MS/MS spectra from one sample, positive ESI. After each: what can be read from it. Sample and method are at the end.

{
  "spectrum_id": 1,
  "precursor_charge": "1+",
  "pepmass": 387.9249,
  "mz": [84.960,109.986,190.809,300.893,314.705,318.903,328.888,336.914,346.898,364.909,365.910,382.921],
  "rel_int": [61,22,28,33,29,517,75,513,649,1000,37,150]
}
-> Reads as inorganic or metal-containing ion. Observed at 0.2 min.

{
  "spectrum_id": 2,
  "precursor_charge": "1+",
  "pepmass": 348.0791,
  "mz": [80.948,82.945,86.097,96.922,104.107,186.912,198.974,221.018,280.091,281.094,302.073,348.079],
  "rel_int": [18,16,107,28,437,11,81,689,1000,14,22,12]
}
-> Low-mass fragments fit 104.107 C5H14NO+, 86.097 C5H12N+. Commonly read as 104.107 (choline), though other structures fit. Formula: undetermined. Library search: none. Observed at 0.3 min.

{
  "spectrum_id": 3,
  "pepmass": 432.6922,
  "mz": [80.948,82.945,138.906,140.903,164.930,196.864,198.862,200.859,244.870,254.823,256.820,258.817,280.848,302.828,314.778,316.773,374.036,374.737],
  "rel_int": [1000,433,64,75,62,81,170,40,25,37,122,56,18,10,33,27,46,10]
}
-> Reads as inorganic or metal-containing ion. Observed at 0.3 min.

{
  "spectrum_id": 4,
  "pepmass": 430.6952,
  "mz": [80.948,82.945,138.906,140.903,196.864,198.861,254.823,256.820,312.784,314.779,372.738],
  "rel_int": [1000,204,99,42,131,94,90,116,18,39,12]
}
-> Reads as inorganic or metal-containing ion. Observed at 0.3 min.

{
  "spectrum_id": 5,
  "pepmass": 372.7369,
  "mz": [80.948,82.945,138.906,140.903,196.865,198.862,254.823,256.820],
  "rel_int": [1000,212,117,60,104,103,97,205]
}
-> Reads as inorganic or metal-containing ion. Observed at 0.3 min.

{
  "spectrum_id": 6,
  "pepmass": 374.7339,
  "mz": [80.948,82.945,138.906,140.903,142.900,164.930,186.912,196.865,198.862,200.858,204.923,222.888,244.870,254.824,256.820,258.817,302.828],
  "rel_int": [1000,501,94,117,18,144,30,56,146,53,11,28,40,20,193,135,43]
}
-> Reads as inorganic or metal-containing ion. Observed at 0.3 min.

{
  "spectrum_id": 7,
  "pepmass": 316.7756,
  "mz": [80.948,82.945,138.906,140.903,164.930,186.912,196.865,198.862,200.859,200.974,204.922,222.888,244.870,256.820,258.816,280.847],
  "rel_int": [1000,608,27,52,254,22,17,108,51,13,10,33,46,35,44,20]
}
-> Reads as inorganic or metal-containing ion. Observed at 0.3 min.

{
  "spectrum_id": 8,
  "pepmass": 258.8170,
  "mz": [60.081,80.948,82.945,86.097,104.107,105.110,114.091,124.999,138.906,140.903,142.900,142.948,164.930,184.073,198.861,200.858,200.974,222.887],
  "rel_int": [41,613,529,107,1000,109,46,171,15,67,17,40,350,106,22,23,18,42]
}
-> Reads as inorganic or metal-containing ion. Observed at 0.3 min.

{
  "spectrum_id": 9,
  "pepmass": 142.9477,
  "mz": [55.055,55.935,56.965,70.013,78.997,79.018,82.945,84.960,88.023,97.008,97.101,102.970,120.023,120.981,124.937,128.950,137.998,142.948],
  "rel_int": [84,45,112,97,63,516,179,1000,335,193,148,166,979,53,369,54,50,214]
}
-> Mass differences fit H2O to 124.937. Formula: undetermined. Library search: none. Observed at 0.3 min.

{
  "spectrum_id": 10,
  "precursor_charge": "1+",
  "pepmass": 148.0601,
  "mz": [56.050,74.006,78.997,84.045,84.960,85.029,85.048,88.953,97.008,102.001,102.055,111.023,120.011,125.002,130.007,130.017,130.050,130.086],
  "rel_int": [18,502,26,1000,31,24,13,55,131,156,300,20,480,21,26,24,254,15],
  "ion": ["","","","C4H6NO+ (loss of CH2O2 + H2O)","","","","","","","C4H8NO2+ (loss of CH2O2)","","","","","","C5H8NO3+ (loss of H2O)",""]
}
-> [M+H]+ of C5H9NO4, probably glutamic acid, NC(CCC(=O)O)C(=O)O. Class: Carboxylic acids and derivatives. Observed at 0.3 min.
Structure candidates for C5H9NO4 [M+H]+, most likely first: 0.80 glutamic acid, NC(CCC(=O)O)C(=O)O; 0.04 2-hydroxyglutaramic acid, NC(=O)CCC(O)C(=O)O; 0.16 something else

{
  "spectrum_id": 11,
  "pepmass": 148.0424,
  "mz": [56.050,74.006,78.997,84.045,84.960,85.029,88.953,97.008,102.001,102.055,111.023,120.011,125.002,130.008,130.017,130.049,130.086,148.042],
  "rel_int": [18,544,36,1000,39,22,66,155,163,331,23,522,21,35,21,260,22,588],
  "ion": ["","C2H4NS+ (loss of C3H6O2)","","C4H6NO+ (loss of CH4OS)","","","","","C3H4NOS+ (loss of C2H6O)","C4H8NO2+ (loss of CH2S)","","C3H6NO2S+ (loss of C2H4)","","","","","","precursor"]
}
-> Tentative composition C5H10NO2S+. Observed at 0.3 min.

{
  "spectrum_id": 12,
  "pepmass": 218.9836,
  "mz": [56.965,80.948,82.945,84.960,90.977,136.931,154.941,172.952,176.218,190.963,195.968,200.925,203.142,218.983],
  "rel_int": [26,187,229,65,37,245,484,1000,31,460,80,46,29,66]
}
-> Reads as inorganic or metal-containing ion. Observed at 0.4 min.

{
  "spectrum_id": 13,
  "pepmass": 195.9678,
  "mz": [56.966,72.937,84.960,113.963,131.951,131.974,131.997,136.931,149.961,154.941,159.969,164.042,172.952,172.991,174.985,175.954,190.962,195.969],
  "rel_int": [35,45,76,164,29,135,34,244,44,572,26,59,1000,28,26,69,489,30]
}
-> Reads as inorganic or metal-containing ion. Observed at 0.4 min.

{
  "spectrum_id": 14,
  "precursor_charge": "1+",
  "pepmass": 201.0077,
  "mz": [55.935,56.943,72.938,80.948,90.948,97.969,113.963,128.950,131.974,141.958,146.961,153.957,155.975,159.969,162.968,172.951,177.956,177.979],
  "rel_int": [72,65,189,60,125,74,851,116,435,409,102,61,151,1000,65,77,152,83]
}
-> Reads as inorganic or metal-containing ion. Observed at 0.5 min.

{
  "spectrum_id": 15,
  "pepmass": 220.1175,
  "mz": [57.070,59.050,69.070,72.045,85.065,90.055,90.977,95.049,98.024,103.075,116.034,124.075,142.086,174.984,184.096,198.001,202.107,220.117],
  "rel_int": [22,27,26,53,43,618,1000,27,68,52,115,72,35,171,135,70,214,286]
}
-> [M+H]+ of C9H17NO5, probably pantothenic acid, CC(C)(CO)C(O)C(=O)NCCC(=O)O. Observed at 0.6 min.

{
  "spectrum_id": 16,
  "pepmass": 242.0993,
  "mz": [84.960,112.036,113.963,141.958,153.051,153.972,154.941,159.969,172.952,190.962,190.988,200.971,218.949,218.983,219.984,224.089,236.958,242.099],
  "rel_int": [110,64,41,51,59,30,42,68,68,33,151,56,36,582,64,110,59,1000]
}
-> Composition C9H17NNaO5+; not identified further. Another ion of the same compound would help confirm this. Observed at 0.6 min.

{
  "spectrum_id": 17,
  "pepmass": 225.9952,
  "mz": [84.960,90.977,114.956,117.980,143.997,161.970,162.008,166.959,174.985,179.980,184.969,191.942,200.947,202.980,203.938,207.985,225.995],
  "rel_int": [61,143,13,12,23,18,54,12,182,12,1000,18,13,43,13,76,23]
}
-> Reads as inorganic or metal-containing ion. Observed at 1.0 min.

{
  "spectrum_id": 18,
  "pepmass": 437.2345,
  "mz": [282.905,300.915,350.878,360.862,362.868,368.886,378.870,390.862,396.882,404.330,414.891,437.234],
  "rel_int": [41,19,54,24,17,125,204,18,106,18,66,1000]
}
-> Composition C18H38NaO10+; not identified further. Another ion of the same compound would help confirm this. Observed at 1.3 min.

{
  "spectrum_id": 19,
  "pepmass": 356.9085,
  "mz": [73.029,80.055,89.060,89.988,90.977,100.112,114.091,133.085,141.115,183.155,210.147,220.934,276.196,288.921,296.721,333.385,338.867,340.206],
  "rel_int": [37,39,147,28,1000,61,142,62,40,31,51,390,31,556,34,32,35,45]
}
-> Low-mass fragments fit 100.112 C6H14N+, 89.060 C4H9O2+. Formula: undetermined. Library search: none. Observed at 1.7 min.

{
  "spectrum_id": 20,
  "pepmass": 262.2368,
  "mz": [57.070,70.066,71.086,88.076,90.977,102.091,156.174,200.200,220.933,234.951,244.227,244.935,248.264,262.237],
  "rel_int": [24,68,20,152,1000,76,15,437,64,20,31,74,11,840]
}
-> Composition C14H32NO3+; not identified further. Observed at 2.0 min.

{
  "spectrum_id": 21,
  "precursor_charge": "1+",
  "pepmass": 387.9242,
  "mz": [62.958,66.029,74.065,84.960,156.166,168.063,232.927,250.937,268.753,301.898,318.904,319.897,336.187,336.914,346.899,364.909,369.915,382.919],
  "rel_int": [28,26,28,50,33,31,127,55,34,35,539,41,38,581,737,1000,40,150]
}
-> Reads as inorganic or metal-containing ion. Observed at 2.1 min.

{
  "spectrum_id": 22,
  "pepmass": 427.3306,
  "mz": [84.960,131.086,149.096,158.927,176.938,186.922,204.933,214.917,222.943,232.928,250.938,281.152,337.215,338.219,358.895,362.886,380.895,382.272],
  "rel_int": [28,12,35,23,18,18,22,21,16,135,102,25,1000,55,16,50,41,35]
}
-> C27H43N2O2+; most likely C27H42N2O2 as [M+H]+. No structure assigned. Some main peaks are unassigned, so the spectrum may be mixed. Observed at 2.2 min.

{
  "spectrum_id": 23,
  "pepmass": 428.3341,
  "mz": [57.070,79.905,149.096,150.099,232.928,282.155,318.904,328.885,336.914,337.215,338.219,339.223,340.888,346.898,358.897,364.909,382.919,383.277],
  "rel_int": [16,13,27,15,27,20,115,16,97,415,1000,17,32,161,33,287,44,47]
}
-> Tentative composition C27H43N2O2+. The selected precursor is its M+1 isotope peak. Observed at 2.2 min.

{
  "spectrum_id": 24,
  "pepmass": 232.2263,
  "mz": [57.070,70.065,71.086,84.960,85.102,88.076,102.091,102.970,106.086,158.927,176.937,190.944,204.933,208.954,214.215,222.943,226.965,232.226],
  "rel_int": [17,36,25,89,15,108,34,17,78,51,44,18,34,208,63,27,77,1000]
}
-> Mass differences fit H2O to 214.215. Low-mass fragments fit 106.086 C4H12NO2+, 88.076 C4H10NO+, 85.102 C6H13+, 71.086 C5H11+, 57.070 C4H9+. Formula: undetermined. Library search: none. Observed at 2.4 min.

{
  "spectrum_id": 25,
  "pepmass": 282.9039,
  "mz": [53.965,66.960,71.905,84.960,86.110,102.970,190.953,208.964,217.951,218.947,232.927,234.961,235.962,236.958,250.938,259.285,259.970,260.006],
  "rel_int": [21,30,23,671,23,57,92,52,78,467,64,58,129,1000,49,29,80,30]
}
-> Reads as inorganic or metal-containing ion. Observed at 2.4 min.

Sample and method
Method: positive mode LC-MS, Q Exactive
Run type: pooled QC
Study: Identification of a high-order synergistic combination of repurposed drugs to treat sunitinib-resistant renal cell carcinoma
Keywords: cancer cells
Accession: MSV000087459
